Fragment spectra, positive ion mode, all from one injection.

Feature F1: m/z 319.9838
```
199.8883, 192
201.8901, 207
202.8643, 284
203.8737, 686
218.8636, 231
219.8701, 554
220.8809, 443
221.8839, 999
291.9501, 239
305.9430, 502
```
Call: Likely inorganic or metal-containing ion. Confidence 0.80. RT 1164 s. Energy setting: 32.

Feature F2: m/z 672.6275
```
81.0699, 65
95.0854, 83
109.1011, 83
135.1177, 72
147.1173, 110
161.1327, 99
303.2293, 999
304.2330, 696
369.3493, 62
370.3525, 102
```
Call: A weak lead: Cer 42:1;O2, C42H83NO3, [M+Na]+. Another ion of the same compound would help confirm this. Confidence 0.58. The spectrum may be mixed. RT 1164 s. Energy setting: 32.
Peak assignments: 81.0699 C6H9+ | 95.0854 C7H11+ | 109.1011 C8H13+ | 135.1177 C10H15+ | 147.1173 C11H15+ | 161.1327 C12H17+ | 303.2293 C18H32NaO2+

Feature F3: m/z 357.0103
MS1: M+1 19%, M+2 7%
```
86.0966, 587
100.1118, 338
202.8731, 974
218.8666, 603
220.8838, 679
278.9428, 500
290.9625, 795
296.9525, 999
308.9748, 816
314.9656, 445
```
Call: Likely inorganic or metal-containing ion. Confidence 0.80. RT 1164 s. Energy setting: 32.

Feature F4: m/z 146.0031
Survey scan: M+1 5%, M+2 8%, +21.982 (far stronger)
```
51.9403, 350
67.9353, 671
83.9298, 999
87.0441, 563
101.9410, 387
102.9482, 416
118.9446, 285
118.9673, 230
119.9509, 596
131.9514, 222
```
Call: Likely inorganic or metal-containing ion. Confidence 0.80. RT 1165 s. Energy setting: 32.

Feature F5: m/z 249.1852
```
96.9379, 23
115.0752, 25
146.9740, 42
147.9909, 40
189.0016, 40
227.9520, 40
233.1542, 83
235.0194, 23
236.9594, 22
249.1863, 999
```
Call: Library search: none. No confident formula. Fragments with one fitting formula: 115.0752 C6H11O2+. The spectrum may be mixed. RT 1163 s. Energy setting: 32.

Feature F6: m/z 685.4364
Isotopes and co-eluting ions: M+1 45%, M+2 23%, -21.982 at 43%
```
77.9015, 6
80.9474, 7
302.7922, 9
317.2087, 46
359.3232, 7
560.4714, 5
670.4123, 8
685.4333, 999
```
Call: Ion formula C42H63NaO4P+; adduct and structure open. Another ion of the same compound would help confirm this. RT 1162 s. Energy setting: 32.

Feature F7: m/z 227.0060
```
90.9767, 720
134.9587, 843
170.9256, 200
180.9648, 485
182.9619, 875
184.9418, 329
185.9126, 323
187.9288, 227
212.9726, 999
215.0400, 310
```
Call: Likely inorganic or metal-containing ion. Confidence 0.80. The spectrum may be mixed. RT 1164 s. Energy setting: 32.

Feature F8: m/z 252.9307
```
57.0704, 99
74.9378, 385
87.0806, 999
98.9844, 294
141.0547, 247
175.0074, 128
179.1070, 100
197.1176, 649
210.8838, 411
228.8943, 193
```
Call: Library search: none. No confident formula. Mass differences fit C3H6 to 210.8838. The spectrum may be mixed. RT 1163 s. Energy setting: 32.

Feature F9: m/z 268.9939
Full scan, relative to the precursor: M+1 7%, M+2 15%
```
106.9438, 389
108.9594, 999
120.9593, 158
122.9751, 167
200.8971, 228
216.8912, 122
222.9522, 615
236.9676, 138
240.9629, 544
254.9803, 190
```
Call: Likely inorganic or metal-containing ion. Confidence 0.80. RT 1162 s. Energy setting: 32.

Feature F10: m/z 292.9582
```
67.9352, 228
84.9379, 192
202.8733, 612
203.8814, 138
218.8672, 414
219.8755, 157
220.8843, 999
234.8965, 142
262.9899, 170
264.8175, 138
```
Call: Likely inorganic or metal-containing ion. Confidence 0.80. RT 1161 s. Energy setting: 32.

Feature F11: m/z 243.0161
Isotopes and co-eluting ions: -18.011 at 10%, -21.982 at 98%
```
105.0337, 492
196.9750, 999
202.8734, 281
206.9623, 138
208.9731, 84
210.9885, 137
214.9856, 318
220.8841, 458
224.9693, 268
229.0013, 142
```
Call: Likely inorganic or metal-containing ion. Confidence 0.80. RT 1165 s. Energy setting: 32.

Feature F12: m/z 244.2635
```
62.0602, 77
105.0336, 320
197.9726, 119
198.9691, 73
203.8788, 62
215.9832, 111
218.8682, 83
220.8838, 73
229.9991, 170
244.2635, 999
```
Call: C15H34NO+; most likely C15H33NO as [M+H]+. No structure assigned. The spectrum may be mixed. RT 1165 s. Energy setting: 32.

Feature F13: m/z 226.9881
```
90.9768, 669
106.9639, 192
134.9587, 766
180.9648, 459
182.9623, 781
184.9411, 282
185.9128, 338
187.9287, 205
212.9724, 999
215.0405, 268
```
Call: Likely inorganic or metal-containing ion. Confidence 0.80. The spectrum may be mixed. RT 1162 s. Energy setting: 32.

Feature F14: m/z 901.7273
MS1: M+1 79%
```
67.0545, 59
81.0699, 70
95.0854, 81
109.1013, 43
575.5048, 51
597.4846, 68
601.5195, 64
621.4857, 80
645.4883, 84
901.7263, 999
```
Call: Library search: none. No confident formula. Fragments with one fitting formula: 109.1013 C8H13+, 95.0854 C7H11+, 81.0699 C6H9+, 67.0545 C5H7+. RT 1165 s. Energy setting: 32.

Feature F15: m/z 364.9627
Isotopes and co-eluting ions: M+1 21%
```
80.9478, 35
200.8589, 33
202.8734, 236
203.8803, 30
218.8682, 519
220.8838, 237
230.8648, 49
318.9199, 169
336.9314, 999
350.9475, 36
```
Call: Likely inorganic or metal-containing ion. Confidence 0.80. RT 1162 s. Energy setting: 32.

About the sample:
Species: Homo sapiens
Acquired on: Thermo Q Exactive HF-X Orbitrap
Clinical group: normal semen quality
Material: seminal plasma
Birth outcome: Not-live birth
Sample: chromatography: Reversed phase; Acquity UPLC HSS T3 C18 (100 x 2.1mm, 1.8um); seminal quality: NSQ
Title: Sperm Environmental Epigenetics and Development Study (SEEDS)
